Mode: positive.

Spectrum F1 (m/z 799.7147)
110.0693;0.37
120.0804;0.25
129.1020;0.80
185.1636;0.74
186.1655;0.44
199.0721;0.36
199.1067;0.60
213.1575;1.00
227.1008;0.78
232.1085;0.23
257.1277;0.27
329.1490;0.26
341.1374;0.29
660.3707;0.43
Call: Small ions: 120.0804 C8H10N+. Retention time: 4.6 min.

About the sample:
Species: Homo sapiens
Instrument: maXis
Run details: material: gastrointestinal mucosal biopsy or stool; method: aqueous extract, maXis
Project: Human dataset
